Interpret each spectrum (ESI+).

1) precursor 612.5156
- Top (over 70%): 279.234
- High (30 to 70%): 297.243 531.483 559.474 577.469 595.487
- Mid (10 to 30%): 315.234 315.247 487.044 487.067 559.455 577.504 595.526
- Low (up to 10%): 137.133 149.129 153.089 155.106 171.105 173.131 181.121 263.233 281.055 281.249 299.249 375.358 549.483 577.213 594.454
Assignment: Best ion formula, uncertain: C36H70NO6+. A better scan would help confirm this. RT = 3.2 min

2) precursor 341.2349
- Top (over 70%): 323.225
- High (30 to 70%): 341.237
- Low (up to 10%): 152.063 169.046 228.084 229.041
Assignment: Probably not a sample metabolite as such: calcium adduct ion, CaC18H37O3+. Estimated probability 0.53. RT = 3.2 min

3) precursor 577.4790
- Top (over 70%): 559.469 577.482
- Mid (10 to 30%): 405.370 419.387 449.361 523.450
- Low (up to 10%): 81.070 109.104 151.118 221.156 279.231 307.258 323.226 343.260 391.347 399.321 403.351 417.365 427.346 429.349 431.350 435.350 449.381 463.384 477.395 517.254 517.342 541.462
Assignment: Best ion formula, uncertain: C36H65O5+. Estimated probability 0.56. RT = 3.2 min.
Fragment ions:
577.482 C36H65O5+ (precursor)
559.469 C36H63O4+
541.462 C36H61O3+
523.450 C36H59O2+
477.395 C30H53O4+
449.361 C28H49O4+
419.387 C28H51O2+
405.370 C27H49O2+
279.231 C18H31O2+

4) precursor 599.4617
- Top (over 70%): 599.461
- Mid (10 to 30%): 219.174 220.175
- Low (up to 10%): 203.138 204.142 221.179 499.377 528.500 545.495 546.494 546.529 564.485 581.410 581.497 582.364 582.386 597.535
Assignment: Best ion formula, uncertain: C36H64NaO5+. This ion alone may not settle the call. RT = 3.2 min

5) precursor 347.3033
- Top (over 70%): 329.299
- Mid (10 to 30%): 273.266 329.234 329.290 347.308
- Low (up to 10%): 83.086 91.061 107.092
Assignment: Best ion formula, uncertain: C22H39N2O+. A better scan would help confirm this. RT = 3.2 min

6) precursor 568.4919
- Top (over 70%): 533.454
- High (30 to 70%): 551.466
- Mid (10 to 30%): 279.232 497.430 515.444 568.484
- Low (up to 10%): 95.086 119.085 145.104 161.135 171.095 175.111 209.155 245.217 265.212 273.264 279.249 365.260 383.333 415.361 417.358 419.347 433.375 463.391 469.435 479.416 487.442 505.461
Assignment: Ion C34H66NO5+, likely [M+NH4]+ of C34H62O5; structure open. A better scan would help confirm this. Estimated probability 0.78. RT = 3.3 min.
Fragment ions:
551.466 C34H63O5+
533.454 C34H61O4+
515.444 C34H59O3+
417.358 C24H49O5+
279.232 C18H31O2+

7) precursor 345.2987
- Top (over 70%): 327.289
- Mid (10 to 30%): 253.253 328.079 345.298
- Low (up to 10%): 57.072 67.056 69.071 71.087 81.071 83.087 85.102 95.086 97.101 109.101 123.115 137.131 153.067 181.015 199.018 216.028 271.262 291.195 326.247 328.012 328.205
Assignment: Tentatively the lipid MG 17:0 (C20H40O4, [M+H]+). Estimated probability 0.62. RT = 3.3 min.
Fragment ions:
345.298 C20H41O4+ (precursor)
327.289 C20H39O3+
271.262 C17H35O2+
253.253 C17H33O+
95.086 C7H11+

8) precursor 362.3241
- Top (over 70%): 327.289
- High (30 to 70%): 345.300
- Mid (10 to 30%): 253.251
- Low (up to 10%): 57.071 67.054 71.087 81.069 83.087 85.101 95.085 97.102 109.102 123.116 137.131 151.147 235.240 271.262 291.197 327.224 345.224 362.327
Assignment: Probably MG 17:0, C20H40O4, as [M+NH4]+. Estimated probability 0.83. RT = 3.3 min.
Fragment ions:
362.327 C20H44NO4+ (precursor)
345.300 C20H41O4+
327.289 C20H39O3+
271.262 C17H35O2+
253.251 C17H33O+
95.085 C7H11+

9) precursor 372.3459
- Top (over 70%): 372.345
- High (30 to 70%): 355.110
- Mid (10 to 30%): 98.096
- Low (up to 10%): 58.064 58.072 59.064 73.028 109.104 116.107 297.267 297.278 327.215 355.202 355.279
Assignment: Ion C22H46NO3+, likely [M+H]+ of C22H45NO3; structure open. RT = 3.4 min

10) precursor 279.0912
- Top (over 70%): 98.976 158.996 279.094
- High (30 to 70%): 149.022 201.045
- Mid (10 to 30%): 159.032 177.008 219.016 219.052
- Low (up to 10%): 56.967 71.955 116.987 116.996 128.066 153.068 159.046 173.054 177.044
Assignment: Ion formula C18H16OP+; adduct and structure open. Some main peaks are unassigned, so the spectrum may be mixed. RT = 3.4 min

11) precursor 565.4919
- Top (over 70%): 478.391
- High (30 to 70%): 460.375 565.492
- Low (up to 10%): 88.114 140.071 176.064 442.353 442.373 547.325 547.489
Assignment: Tentative formulas, best first: C34H65N2O4+ 0.11. RT = 3.4 min

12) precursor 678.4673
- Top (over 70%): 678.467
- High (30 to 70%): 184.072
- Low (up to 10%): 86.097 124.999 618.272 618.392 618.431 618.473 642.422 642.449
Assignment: Best ion formula, uncertain: C35H69NO9P+. Likely class: Glycerophospholipids. Estimated probability 0.54. RT = 3.4 min.
Fragment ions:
678.467 C35H69NO9P+ (precursor)
642.422 C35H63O8P+•
184.072 C5H15NO4P+
124.999 C2H6O4P+

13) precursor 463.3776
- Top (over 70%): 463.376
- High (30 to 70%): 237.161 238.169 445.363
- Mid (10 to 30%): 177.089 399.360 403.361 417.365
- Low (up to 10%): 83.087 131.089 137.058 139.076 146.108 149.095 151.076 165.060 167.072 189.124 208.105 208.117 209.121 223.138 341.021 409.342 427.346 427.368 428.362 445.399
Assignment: Best ion formula, uncertain: C29H51O4+. A better scan would help confirm this. RT = 3.5 min

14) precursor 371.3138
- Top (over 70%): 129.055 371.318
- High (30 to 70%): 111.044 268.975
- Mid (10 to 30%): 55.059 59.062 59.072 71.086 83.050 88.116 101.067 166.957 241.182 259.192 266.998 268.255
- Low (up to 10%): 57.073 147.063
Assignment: Small ions: 129.055 C6H9O3+, 111.044 C6H7O2+, 71.086 C5H11+. RT = 3.5 min

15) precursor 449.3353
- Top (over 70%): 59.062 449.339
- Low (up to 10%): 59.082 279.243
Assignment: Ion formula C26H45N2O4+; adduct and structure open. This ion alone may not settle the call. Some main peaks are unassigned, so the spectrum may be mixed. RT = 3.5 min

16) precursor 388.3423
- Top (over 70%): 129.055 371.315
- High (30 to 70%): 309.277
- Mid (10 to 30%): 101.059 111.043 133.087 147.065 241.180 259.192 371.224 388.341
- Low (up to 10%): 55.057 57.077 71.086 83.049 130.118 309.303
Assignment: [M+NH4]+ of C22H42O4; probably Di(2-ethylhexyl) adipate, CCCCC(CC)COC(=O)CCCCC(=O)OCC(CC)CCCC or a near isomer. Likely class: Fatty Acyls. Estimated probability 0.72. RT = 3.5 min.
Candidates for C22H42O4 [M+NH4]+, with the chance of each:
Di(2-ethylhexyl) adipate, CCCCC(CC)COC(=O)CCCCC(=O)OCC(CC)CCCC (0.41)
Dioctyl adipate, CCCCCCCCOC(=O)CCCCC(=O)OCCCCCCCC (0.07)
none of these (0.52)
Fragment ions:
388.341 C22H46NO4+ (precursor)
371.315 C22H43O4+
309.277 C20H37O2+
259.192 C14H27O4+
147.065 C6H11O4+
129.055 C6H9O3+
111.043 C6H7O2+
101.059 C5H9O2+
83.049 C5H7O+
71.086 C5H11+

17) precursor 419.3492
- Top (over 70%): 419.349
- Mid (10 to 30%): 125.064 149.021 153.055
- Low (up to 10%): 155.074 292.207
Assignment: Best ion formula, uncertain: C27H47O3+. RT = 3.5 min

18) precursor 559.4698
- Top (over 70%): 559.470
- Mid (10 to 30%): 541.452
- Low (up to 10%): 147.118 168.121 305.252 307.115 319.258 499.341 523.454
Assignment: Best ion formula, uncertain: C36H63O4+. A better scan would help confirm this. RT = 3.6 min

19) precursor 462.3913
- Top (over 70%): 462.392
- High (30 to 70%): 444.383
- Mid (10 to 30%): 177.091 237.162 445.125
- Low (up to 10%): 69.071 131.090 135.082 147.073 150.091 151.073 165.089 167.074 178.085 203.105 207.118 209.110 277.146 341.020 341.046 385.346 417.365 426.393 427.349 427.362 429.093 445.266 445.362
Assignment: Best ion formula, uncertain: C29H52NO3+. A better scan would help confirm this. RT = 3.6 min

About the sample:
Species: Homo sapiens
Run details: time: visit 3; clinical group: metabolic syndrome; material: plasma
Title: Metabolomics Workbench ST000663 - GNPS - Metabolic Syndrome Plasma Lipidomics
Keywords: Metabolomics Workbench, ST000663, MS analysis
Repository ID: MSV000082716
